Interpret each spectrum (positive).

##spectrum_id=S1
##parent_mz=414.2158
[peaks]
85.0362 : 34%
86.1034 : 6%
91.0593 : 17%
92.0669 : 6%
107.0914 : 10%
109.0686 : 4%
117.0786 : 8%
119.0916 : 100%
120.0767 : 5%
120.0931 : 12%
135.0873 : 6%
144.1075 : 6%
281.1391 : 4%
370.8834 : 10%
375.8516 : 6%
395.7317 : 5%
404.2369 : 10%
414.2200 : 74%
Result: Tentative composition C21H33KN3O3+. Another ion of the same compound would help confirm this. Much of the strong signal is not assigned to this ion. Eluted at 196 s.

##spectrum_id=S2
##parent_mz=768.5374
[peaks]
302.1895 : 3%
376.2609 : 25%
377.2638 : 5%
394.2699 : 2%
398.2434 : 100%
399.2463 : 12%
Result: C42H70N7O6+; most likely C21H33N3O3 as [2M+NH4]+. No structure assigned. Another ion of the same compound would help confirm this. (p = 0.70). Eluted at 196 s.
Annotated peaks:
- 376.2609 = C21H34N3O3+

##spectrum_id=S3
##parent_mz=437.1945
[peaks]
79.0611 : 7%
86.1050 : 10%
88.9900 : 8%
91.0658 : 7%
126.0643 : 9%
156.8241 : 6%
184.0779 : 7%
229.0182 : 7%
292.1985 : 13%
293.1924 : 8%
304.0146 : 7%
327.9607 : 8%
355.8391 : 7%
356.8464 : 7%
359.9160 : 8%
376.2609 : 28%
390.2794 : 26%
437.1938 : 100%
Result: Tentative composition C24H30NaO6+. Another ion of the same compound would help confirm this. Eluted at 198 s.

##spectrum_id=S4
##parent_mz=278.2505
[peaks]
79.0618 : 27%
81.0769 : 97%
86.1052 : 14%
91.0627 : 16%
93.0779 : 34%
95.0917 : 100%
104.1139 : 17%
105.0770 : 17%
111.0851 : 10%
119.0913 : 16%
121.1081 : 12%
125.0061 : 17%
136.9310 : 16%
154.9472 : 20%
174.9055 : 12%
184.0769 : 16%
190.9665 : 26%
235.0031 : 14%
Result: Tentative composition C18H32NO+. A better scan would help confirm this. Much of the strong signal is not assigned to this ion. Eluted at 201 s.

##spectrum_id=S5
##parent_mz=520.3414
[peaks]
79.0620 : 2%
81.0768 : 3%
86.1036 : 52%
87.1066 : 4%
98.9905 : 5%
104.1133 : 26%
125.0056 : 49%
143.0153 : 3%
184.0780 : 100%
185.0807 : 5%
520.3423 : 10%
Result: Tentative composition C26H51NO7P+. The call may need more than this one scan. Much of the strong signal is not assigned to this ion. Eluted at 203 s.

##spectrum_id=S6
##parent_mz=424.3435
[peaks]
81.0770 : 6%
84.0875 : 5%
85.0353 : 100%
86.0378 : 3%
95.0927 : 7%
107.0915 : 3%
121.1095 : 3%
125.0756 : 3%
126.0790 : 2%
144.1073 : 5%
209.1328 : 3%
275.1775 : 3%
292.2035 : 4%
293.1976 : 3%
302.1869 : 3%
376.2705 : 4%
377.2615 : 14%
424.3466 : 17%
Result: The ion is C25H46NO4+. A better scan would help confirm this. Much of the strong signal is not assigned to this ion. Eluted at 206 s.

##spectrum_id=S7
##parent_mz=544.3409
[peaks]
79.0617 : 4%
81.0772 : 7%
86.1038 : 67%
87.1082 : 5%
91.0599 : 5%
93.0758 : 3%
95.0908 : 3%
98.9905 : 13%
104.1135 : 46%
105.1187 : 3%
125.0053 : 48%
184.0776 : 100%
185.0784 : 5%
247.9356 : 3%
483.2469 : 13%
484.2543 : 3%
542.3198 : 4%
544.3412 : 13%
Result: C28H51NO7P+; most likely C28H50NO7P as [M+H]+. No structure assigned. Much of the strong signal is not assigned to this ion. Eluted at 208 s.

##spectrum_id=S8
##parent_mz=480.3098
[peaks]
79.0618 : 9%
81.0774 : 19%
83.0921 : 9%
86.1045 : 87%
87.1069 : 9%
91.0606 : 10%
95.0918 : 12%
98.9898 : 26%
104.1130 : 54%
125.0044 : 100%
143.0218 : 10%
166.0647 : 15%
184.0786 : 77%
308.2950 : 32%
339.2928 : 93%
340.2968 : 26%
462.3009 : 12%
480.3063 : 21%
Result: The ion is C23H47NO7P+. Eluted at 214 s.

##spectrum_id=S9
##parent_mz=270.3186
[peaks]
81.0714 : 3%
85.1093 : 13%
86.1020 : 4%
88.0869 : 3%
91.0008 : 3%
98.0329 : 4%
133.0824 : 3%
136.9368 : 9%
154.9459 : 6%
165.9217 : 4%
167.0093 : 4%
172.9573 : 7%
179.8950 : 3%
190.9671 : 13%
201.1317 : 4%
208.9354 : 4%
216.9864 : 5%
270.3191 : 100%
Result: No formula scored well. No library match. Eluted at 215 s.

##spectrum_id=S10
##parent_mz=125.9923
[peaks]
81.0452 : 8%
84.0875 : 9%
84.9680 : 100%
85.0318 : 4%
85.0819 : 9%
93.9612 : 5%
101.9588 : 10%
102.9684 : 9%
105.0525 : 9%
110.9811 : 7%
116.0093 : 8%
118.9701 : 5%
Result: Reads as inorganic or metal-containing ion. A better scan would help confirm this. (p = 0.68). Eluted at 221 s.

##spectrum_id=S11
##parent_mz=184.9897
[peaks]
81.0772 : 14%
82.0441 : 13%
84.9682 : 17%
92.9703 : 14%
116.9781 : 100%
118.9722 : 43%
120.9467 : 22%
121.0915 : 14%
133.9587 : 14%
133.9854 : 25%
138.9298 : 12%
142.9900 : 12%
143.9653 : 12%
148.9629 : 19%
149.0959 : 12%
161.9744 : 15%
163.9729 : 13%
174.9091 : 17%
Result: Reads as inorganic or metal-containing ion. A better scan would help confirm this. (p = 0.78). Eluted at 223 s.

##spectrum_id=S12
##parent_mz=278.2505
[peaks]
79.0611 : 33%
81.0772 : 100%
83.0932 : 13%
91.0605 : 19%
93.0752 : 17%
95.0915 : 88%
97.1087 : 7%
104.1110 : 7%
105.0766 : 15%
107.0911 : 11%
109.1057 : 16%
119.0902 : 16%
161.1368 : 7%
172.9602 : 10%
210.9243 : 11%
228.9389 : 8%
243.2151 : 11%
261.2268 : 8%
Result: Tentative composition C18H32NO+. A better scan would help confirm this. Much of the strong signal is not assigned to this ion. Eluted at 228 s.

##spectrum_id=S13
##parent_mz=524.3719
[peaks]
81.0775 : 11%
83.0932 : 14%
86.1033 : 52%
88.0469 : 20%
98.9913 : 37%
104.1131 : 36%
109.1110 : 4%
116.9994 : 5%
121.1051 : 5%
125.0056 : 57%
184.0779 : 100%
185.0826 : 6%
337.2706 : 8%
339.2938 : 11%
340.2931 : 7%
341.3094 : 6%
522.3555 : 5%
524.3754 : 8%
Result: The ion is C26H55NO7P+. Much of the strong signal is not assigned to this ion. Eluted at 228 s.

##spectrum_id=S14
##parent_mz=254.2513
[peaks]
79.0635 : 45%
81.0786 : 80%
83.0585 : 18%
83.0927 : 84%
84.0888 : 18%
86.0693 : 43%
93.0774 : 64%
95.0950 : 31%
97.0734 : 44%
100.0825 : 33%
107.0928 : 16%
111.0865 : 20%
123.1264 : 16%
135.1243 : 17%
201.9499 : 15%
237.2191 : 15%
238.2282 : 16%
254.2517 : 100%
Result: No formula scored well. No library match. Eluted at 230 s.

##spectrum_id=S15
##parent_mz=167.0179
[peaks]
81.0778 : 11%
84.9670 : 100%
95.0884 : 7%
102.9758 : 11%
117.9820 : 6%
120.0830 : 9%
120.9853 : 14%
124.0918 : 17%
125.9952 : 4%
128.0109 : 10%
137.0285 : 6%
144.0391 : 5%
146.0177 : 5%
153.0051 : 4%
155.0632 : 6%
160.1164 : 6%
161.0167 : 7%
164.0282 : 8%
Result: Reads as inorganic or metal-containing ion. A better scan would help confirm this. (p = 0.64). Eluted at 234 s.

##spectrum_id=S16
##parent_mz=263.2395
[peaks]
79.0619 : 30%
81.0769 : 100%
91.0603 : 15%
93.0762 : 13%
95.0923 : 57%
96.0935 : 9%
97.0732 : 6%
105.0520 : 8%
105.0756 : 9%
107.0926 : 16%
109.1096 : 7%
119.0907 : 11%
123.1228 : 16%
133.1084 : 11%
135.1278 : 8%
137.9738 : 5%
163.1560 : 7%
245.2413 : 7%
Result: The ion is C18H31O+. A better scan would help confirm this. Much of the strong signal is not assigned to this ion. Eluted at 237 s.

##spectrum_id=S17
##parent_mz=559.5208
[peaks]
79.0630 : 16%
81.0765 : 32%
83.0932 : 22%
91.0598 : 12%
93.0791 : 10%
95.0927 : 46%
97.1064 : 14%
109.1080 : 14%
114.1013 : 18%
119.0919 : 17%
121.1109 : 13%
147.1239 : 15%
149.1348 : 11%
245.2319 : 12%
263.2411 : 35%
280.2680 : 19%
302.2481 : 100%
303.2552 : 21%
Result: Tentative composition C36H67N2O2+. Another ion of the same compound would help confirm this. Much of the strong signal is not assigned to this ion. Eluted at 241 s.

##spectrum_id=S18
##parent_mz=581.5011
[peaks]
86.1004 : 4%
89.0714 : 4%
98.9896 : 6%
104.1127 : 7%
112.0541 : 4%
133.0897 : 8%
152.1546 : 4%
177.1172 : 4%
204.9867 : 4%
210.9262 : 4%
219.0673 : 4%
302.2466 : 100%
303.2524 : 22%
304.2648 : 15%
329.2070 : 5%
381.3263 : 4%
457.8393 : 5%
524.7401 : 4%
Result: The ion is C36H66N2NaO2+. A better scan would help confirm this. (p = 0.96). Eluted at 243 s.
Annotated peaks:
- 381.3263 = C24H42N2Na+

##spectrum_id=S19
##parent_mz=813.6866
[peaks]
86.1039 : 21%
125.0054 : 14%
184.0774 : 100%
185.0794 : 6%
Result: Likely the lipid SM 42:2;O2 (C47H93N2O6P, [M+H]+). A better scan would help confirm this. (p = 0.82). Eluted at 254 s.
Annotated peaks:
- 184.0774 = C12H10NO+

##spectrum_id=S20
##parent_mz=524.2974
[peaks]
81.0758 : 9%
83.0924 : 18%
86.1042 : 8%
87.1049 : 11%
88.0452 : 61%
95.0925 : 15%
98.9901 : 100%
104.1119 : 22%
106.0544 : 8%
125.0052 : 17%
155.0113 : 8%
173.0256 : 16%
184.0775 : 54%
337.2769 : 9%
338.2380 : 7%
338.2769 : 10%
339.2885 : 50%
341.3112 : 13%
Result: The ion is C24H47NO9P+. Likely class: Glycerophospholipids. (p = 0.91). Eluted at 258 s.
Annotated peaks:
- 155.0113 = C3H8O5P+
- 184.0775 = C12H10NO+
- 337.2769 = C21H37O3+
- 339.2885 = C21H39O3+

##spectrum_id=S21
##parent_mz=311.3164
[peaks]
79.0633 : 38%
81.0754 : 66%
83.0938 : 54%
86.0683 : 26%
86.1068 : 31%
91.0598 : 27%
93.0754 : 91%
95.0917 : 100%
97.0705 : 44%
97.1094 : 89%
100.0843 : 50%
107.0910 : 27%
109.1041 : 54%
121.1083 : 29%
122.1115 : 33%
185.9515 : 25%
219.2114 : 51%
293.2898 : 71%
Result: No formula scored well. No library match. Eluted at 262 s.

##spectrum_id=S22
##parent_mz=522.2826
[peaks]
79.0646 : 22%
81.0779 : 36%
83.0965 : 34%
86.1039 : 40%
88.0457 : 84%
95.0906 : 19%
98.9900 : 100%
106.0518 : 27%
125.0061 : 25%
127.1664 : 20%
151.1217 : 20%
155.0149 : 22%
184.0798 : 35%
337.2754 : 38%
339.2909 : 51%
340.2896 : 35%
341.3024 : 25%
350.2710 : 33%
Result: Tentative composition C24H45NO9P+. A better scan would help confirm this. Much of the strong signal is not assigned to this ion. Eluted at 269 s.

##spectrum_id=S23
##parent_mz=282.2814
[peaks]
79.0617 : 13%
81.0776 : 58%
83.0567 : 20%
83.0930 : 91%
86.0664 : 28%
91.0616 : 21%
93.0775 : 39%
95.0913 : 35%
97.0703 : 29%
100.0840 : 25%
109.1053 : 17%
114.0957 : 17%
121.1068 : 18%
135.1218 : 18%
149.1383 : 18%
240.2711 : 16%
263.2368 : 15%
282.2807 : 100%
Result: Neutral losses: C2H2O to 240.2711. No formula scored well. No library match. Eluted at 293 s.

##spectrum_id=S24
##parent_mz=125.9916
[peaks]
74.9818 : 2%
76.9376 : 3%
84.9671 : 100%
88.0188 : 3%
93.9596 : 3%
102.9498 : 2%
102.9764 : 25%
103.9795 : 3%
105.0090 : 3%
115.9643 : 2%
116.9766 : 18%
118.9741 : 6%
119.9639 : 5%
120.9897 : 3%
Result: Reads as inorganic or metal-containing ion. (p = 0.80). Eluted at 374 s.

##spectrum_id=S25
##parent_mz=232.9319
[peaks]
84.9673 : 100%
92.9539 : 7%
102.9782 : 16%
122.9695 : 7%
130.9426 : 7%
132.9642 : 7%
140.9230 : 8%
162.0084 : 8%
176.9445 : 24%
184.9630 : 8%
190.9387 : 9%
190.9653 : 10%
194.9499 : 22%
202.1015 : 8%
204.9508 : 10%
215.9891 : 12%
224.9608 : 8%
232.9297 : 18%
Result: Reads as inorganic or metal-containing ion. A better scan would help confirm this. (p = 0.78). Eluted at 381 s.

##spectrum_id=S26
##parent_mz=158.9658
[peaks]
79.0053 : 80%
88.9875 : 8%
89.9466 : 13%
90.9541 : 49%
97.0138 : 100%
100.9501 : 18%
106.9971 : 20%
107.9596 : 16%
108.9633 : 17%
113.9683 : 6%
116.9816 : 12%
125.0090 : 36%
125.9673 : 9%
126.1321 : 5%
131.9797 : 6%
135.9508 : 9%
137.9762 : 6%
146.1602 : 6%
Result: Reads as inorganic or metal-containing ion. (p = 0.80). Eluted at 407 s.

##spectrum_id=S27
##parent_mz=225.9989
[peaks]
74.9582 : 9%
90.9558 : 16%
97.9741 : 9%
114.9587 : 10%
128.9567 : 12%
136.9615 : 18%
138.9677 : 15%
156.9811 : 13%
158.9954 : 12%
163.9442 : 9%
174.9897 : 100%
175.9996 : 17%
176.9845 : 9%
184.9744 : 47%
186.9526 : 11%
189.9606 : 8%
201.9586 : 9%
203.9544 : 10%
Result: Candidate ion formulas, none certain: C9H8NO2S2+ 0.49. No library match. Eluted at 413 s.

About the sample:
Source: Mus musculus
Acquired on: impact
Sample: time: 8 weeks post-infection; material: ear tissue, lesion-adjacent edge or matched edge; extract: aqueous (50% methanol); treatment: uninfected control
Data set: Leishmania major ear infection Apr 2017
Repository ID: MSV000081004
